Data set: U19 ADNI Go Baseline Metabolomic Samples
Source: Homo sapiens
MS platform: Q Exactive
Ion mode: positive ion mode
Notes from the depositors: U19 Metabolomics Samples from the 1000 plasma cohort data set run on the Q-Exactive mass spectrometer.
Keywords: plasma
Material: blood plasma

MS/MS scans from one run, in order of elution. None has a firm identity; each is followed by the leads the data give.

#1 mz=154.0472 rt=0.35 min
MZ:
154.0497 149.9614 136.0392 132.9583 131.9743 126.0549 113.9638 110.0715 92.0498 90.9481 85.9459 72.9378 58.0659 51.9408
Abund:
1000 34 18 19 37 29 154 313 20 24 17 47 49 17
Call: Best ion formula, uncertain: C7H8NO3+.

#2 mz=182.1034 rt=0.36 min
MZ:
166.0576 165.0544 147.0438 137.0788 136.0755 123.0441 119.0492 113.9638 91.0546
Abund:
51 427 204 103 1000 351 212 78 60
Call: By mass alone: 136.0755 C8H10NO+, 123.0441 C7H7O2+. Often a marker: 136.0755 (tyrosine immonium); isomers are possible.

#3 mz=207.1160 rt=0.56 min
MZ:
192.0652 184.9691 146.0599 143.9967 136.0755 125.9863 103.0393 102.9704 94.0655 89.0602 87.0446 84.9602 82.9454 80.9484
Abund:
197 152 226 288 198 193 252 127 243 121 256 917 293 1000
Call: By mass alone: 89.0602 C4H9O2+, 87.0446 C4H7O2+.

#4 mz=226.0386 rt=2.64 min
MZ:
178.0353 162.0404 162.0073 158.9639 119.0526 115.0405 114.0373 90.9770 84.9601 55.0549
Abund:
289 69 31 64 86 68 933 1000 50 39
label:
[C6H12NOS2+ (loss of CH4S)] [C6H12NS2+ (loss of CH4OS)] - - [C5H11OS+ (loss of C2H5NS2)] - [C5H8NS+ (loss of C2H8OS2)] - - -
Call: Likely formula C7H15NOS3 ([M+H]+, ion C7H16NOS3+). Likely class: Carboxylic acids and derivatives. Confidence 0.98.
Structure candidates for C7H15NOS3 [M+H]+, most likely first: methyl N-(4-methylsulfinylbutyl)carbamodithioate, CSC(=S)NCCCCS(C)=O, p=0.28 | none of these, p=0.72

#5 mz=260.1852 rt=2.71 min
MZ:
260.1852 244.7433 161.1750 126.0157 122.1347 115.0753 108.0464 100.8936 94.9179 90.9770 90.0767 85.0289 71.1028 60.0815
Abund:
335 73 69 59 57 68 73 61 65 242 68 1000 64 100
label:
[precursor] - - - - [C6H11O2+ (loss of C7H15NO2)] - - - - - [C4H5O2+ (loss of C9H21NO2)] - [C3H10N+]
Call: Best ion formula, uncertain: C13H26NO4+. Confidence 0.61.

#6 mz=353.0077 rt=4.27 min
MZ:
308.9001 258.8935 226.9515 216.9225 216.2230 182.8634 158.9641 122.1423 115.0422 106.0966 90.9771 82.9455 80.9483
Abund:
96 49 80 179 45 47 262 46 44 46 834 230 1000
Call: Likely inorganic or metal-containing ion. Confidence 0.80.

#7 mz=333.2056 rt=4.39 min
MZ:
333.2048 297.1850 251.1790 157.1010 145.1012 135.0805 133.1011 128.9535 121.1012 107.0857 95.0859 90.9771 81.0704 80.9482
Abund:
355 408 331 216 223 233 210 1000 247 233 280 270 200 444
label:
[precursor] [C20H25O2+ (loss of 2 H2O)] [C19H23+ (loss of CH6O4)] [C12H13+ (loss of C8H16O4)] [C11H13+ (loss of C9H16O4)] [C9H11O+ (loss of C11H18O3)] [C10H13+] - [C9H13+] [C8H11+] [C7H11+] - [C6H9+] -
Call: Likely formula C20H28O4 ([M+H]+, ion C20H29O4+). Confidence 0.82.

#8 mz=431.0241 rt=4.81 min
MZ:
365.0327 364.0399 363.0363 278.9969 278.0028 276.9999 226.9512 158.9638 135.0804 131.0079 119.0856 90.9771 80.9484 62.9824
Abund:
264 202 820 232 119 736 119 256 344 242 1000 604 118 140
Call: By mass alone: 135.0804 C9H11O+, 119.0856 C9H11+.

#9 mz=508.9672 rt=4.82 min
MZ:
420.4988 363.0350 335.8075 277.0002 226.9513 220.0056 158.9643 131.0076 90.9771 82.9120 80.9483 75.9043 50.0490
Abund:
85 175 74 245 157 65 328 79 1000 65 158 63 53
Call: Likely inorganic or metal-containing ion. Confidence 0.65.

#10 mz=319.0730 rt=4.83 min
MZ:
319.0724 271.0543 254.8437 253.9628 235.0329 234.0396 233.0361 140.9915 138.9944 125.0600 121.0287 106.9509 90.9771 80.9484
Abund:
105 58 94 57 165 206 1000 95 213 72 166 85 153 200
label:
[precursor] - - - - - [C13H10ClO2+ (loss of C4H6O2)] - [C7H4ClO+ (loss of C10H12O3)] [C7H9O2+ (loss of C10H7ClO2)] [C7H5O2+ (loss of C10H11ClO2)] - - -
Call: Tentatively Fenofibric acid, CC(C)(Oc1ccc(C(=O)c2ccc(Cl)cc2)cc1)C(=O)O or a related isomer (C17H15ClO4, [M+H]+). Likely class: Benzene and substituted derivatives. Confidence 0.58.
Structure candidates for C17H15ClO4 [M+H]+, most likely first: Fenofibric acid, CC(C)(Oc1ccc(C(=O)c2ccc(Cl)cc2)cc1)C(=O)O, p=0.26 | none of these, p=0.74

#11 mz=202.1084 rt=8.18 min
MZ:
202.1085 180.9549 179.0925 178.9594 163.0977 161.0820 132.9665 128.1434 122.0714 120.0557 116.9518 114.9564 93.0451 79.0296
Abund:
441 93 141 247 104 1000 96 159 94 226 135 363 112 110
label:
[precursor] - - - [C8H11N4+ (loss of C2HN)] [C8H9N4+ (loss of C2H3N)] - - [C6H8N3+ (loss of C4H4N2)] [C6H6N3+ (loss of C4H6N2)] - - [C5H5N2+ (loss of C5H7N3)] [C4H3N2+ (loss of C6H9N3)]
Call: Best ion formula, uncertain: C10H12N5+. A better scan would help confirm this. Confidence 0.85.

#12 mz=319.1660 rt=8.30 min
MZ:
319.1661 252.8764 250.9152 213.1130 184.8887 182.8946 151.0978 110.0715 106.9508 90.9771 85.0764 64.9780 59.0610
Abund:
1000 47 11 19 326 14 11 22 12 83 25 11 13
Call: By mass alone: 110.0715 C5H8N3+, 85.0764 C4H9N2+.
